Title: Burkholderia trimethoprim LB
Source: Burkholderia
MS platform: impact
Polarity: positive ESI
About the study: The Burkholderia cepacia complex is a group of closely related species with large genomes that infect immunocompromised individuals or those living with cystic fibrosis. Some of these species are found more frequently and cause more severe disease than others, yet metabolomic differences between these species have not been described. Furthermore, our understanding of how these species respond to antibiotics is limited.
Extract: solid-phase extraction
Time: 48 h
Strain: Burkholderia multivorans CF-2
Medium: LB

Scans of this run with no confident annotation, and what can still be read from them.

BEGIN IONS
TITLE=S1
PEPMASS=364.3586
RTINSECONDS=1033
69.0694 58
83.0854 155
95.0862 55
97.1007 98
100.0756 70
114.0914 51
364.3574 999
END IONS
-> The ion is C24H46NO+. This scan alone may not settle the call. Confidence 0.93.
Peak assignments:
69.0694 C5H9+
83.0854 C6H11+
95.0862 C7H11+
97.1007 C7H13+
100.0756 C5H10NO+
114.0914 C6H12NO+
364.3574 C24H46NO+ (precursor)

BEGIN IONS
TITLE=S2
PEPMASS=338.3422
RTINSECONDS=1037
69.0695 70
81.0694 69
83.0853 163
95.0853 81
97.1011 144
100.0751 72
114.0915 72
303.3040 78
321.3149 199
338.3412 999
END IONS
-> Likely formula C22H43NO ([M+H]+, ion C22H44NO+). Likely class: Fatty Acyls. Confidence 0.96.
Peak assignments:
69.0695 C5H9+
81.0694 C6H9+
83.0853 C6H11+
95.0853 C7H11+
97.1011 C7H13+
100.0751 C5H10NO+
114.0915 C6H12NO+
303.3040 C22H39+ (loss of H2O + NH3)
321.3149 C22H41O+ (loss of NH3)
338.3412 C22H44NO+ (precursor)

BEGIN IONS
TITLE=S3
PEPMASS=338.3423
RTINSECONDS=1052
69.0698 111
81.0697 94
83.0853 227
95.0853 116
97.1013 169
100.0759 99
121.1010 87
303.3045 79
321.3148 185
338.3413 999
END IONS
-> Likely formula C22H43NO ([M+H]+, ion C22H44NO+). Likely class: Fatty Acyls. Confidence 0.95.
Peak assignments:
69.0698 C5H9+
81.0697 C6H9+
83.0853 C6H11+
95.0853 C7H11+
97.1013 C7H13+
100.0759 C5H10NO+
121.1010 C9H13+
303.3045 C22H39+ (loss of H2O + NH3)
321.3148 C22H41O+ (loss of NH3)
338.3413 C22H44NO+ (precursor)

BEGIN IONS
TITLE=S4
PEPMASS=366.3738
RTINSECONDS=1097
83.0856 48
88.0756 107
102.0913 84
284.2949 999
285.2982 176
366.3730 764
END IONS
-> Likely N-cyclohexyloctadecanamide, CCCCCCCCCCCCCCCCCC(=O)NC1CCCCC1 or a close isomer (C24H47NO, [M+H]+). Likely class: Fatty Acyls. Confidence 0.78.
Chance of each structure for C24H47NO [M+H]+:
N-cyclohexyloctadecanamide, CCCCCCCCCCCCCCCCCC(=O)NC1CCCCC1: 0.78
something else: 0.22
Peak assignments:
83.0856 C6H11+
88.0756 C4H10NO+
102.0913 C5H12NO+
284.2949 C18H38NO+ (loss of C6H10)
366.3730 C24H48NO+ (precursor)

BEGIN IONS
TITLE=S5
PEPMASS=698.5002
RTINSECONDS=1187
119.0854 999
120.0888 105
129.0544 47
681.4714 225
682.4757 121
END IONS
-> Likely formula C42H64O7 ([M+NH4]+, ion C42H68NO7+). Confidence 0.72.
Chance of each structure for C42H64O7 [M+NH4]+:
CCCCCCCCCCCCCCCCCC(=O)OCC(O)C1OC(c2ccc(C)c(C)c2)OC2COC(c3ccc(C)c(C)c3)OC21: 0.33
something else: 0.67
Peak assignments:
119.0854 C9H11+
129.0544 C6H9O3+
681.4714 C42H65O7+ (loss of NH3)
682.4757 C42H66O7+•

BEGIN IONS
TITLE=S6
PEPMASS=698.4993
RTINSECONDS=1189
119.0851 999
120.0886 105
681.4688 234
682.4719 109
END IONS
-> Likely formula C42H64O7 ([M+NH4]+, ion C42H68NO7+). Confidence 0.72.
Chance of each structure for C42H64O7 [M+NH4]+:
CCCCCCCCCCCCCCCCCC(=O)OCC(O)C1OC(c2ccc(C)c(C)c2)OC2COC(c3ccc(C)c(C)c3)OC21: 0.33
something else: 0.67
Peak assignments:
119.0851 C9H11+
681.4688 C42H65O7+ (loss of NH3)
